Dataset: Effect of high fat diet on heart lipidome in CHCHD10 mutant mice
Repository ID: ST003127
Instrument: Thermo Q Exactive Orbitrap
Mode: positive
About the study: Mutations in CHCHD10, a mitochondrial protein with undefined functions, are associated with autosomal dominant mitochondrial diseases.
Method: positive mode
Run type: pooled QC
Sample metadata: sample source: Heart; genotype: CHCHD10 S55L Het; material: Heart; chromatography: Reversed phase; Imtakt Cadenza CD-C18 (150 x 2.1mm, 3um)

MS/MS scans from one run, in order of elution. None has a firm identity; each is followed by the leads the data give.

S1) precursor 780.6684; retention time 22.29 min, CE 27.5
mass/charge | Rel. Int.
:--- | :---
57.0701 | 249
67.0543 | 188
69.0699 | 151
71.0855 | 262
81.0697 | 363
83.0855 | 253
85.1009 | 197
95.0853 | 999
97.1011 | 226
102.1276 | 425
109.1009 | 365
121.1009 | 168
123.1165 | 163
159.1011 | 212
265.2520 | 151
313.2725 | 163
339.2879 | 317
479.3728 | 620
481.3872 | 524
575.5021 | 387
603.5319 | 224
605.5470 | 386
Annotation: Small ions: 159.1011 C8H15O3+, 123.1165 C9H15+, 121.1009 C9H13+, 109.1009 C8H13+, 102.1276 C6H16N+, 97.1011 C7H13+, 95.0853 C7H11+, 85.1009 C6H13+, 83.0855 C6H11+, 81.0697 C6H9+, 71.0855 C5H11+, 69.0699 C5H9+, 67.0543 C5H7+, 57.0701 C4H9+.

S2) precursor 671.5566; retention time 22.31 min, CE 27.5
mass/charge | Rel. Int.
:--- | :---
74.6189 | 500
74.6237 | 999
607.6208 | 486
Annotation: Composition C41H76NaO5+; not identified further. This scan alone may not settle the call. The spectrum may be mixed.

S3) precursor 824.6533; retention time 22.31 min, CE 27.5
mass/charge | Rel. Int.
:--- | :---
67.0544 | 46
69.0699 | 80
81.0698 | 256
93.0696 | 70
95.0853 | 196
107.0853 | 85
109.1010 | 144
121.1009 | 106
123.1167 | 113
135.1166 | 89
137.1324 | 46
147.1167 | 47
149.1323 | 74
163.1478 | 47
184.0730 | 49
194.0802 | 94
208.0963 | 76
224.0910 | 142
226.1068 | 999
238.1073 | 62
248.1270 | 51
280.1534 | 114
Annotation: Small ions: 149.1323 C11H17+, 135.1166 C10H15+, 123.1167 C9H15+, 121.1009 C9H13+, 109.1010 C8H13+, 107.0853 C8H11+, 95.0853 C7H11+, 93.0696 C7H9+, 81.0698 C6H9+, 69.0699 C5H9+.

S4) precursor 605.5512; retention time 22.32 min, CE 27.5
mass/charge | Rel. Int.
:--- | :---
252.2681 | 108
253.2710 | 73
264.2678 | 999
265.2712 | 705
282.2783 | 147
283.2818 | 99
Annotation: Tentative composition C39H73O4+. This scan alone may not settle the call. Much of the strong signal is not assigned to this ion. The spectrum may be mixed.

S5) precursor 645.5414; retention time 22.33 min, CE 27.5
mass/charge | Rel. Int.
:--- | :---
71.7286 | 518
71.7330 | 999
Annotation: Composition C39H74NaO5+; not identified further. Another ion of the same compound would help confirm this. The spectrum may be mixed.

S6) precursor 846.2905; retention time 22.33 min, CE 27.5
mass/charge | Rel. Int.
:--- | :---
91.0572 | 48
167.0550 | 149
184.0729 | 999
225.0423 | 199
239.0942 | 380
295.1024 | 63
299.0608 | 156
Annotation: Likely siloxane background ion. This scan alone may not settle the call. Confidence 0.93. The spectrum may be mixed.

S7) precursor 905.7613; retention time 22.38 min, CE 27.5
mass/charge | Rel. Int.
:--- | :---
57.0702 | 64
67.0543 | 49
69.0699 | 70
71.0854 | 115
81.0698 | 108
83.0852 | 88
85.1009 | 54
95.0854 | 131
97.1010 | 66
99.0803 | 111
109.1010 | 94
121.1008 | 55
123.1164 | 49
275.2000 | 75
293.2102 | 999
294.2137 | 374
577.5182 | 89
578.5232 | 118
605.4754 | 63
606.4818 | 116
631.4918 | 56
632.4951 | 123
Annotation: Tentative composition C55H102NO8+.

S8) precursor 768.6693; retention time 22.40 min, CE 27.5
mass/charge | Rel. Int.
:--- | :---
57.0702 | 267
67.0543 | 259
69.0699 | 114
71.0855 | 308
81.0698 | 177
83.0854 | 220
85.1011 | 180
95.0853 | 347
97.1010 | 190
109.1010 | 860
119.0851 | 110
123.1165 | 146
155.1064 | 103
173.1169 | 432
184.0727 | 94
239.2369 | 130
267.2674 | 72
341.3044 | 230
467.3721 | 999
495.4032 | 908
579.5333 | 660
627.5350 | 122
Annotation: Tentative composition C46H90NO7+.
Assigned peaks: 579.5333 = C37H71O4+; 495.4032 = C30H55O5+; 467.3721 = C28H51O5+; 341.3044 = C21H41O3+; 267.2674 = C18H35O+; 239.2369 = C16H31O+; 173.1169 = C9H17O3+; 155.1064 = C9H15O2+; 123.1165 = C9H15+; 119.0851 = C9H11+; 109.1010 = C8H13+; 97.1010 = C7H13+; 95.0853 = C7H11+; 85.1011 = C6H13+; 83.0854 = C6H11+; 81.0698 = C6H9+; 71.0855 = C5H11+; 69.0699 = C5H9+; 67.0543 = C5H7+; 57.0702 = C4H9+
